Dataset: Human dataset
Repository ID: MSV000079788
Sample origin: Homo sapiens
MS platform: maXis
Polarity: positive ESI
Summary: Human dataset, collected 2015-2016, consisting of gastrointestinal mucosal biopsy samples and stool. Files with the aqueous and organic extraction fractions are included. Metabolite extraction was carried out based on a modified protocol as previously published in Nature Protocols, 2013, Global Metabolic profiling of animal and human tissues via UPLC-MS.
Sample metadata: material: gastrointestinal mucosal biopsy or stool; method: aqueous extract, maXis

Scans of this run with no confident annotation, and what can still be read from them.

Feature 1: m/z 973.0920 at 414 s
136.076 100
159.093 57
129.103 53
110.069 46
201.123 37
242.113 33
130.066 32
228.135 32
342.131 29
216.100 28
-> By mass alone: 136.076 C8H10NO+, 130.066 C9H8N+.

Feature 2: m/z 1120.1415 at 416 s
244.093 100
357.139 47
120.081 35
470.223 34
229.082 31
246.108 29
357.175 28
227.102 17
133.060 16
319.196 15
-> Unknown.

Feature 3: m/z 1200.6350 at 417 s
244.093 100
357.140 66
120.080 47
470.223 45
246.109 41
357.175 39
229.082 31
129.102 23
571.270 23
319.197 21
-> No annotation.

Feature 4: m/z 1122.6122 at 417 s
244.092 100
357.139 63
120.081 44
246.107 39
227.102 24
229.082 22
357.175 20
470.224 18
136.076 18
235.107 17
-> Unknown.

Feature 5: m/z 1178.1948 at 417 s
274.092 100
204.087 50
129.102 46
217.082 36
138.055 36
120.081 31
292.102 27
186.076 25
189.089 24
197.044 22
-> Unassigned.

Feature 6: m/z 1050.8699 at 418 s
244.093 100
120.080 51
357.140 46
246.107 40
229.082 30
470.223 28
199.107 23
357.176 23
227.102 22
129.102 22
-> Not annotated.

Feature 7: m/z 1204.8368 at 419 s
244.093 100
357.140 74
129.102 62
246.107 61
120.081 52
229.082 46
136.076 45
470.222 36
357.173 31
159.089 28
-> Unassigned.

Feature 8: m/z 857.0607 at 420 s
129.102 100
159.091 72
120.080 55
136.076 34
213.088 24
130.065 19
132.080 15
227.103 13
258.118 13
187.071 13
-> By mass alone: 132.080 C9H10N+, 130.065 C9H8N+.

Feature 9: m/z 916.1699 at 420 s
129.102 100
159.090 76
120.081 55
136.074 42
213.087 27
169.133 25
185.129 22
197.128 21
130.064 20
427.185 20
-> No annotation.

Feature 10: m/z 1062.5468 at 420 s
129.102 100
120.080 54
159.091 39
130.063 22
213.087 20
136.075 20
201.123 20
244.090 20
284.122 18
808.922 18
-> Unassigned.

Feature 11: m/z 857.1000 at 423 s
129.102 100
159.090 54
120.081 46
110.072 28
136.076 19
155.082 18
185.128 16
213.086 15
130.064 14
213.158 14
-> No annotation.

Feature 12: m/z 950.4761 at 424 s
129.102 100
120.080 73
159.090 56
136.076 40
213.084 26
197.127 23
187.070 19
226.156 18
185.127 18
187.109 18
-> By mass alone: 136.076 C8H10NO+.

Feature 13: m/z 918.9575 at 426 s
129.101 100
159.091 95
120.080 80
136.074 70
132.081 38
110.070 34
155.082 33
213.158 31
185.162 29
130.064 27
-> By mass alone: 132.081 C9H10N+.

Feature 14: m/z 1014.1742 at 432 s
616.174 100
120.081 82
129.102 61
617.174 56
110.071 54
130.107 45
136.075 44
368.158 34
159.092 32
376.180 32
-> No annotation.

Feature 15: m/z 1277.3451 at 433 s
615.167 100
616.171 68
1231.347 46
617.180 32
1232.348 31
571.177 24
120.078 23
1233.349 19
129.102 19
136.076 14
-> Neutral losses: CO2 to 1233.349, CH2O2 to 1231.347. By mass alone: 136.076 C8H10NO+.

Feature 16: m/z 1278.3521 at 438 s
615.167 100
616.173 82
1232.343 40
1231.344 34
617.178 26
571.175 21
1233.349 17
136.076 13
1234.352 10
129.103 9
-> Neutral losses: CH2O2 to 1232.343.

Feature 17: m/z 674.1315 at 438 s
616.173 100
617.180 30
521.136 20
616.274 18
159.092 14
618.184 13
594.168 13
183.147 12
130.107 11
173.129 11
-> Unknown.

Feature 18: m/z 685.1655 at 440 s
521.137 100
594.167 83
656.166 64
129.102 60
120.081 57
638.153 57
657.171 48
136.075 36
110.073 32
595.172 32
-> Neutral losses: CO to 657.171. Formula candidates: C23H33N4O20+ 0.19.

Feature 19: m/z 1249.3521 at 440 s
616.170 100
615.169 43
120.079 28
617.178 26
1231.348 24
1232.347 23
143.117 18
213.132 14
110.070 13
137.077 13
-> Neutral losses: H2O to 1231.348.

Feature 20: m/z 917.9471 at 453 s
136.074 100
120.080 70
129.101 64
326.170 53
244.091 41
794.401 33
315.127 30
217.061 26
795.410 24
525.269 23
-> Not annotated.

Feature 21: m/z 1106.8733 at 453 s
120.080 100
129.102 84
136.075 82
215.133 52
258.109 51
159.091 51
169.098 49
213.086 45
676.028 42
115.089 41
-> Not annotated.

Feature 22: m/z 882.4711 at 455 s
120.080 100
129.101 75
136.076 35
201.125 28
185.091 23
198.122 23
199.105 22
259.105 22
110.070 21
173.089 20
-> By mass alone: 136.076 C8H10NO+.

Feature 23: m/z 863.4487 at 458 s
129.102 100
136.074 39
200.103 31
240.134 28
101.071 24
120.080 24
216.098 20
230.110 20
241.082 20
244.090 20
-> By mass alone: 101.071 C4H9N2O+.

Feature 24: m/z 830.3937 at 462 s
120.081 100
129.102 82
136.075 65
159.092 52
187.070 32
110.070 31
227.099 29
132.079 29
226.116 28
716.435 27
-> No confident match or formula.

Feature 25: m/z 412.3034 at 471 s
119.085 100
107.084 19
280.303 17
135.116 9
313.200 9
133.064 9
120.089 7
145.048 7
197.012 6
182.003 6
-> By mass alone: 119.085 C9H11+.

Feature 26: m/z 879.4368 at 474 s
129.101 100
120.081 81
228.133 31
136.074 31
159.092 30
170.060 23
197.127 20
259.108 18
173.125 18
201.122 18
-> No annotation.

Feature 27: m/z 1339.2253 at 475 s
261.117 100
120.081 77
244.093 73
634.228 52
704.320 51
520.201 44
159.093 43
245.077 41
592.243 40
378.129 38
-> Unassigned.

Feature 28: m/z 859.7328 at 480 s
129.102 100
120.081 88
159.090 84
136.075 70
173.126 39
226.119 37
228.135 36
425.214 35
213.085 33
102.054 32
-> By mass alone: 102.054 C4H8NO2+.

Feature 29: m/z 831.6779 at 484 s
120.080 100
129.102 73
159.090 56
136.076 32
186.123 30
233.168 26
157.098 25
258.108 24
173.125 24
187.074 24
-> Unassigned.

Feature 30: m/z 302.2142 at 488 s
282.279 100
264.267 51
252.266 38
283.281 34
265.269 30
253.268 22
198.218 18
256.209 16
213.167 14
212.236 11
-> Neutral losses: CH2O2 to 256.209.

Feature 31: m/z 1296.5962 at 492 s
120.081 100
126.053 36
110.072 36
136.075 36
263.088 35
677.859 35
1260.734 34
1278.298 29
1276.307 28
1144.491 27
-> No confident match or formula.

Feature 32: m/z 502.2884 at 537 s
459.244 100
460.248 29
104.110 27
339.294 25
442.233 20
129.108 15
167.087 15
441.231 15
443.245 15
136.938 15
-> The ion is C23H46NNaO7P+. This scan alone may not settle the call.

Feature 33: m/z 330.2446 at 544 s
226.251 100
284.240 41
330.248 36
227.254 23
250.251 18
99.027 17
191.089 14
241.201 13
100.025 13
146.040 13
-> Best ion formula, uncertain: C18H36NO2S+. This scan alone may not settle the call.

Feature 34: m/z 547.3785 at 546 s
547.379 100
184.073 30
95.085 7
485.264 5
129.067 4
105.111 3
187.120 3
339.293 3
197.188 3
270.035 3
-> By mass alone: 95.085 C7H11+.
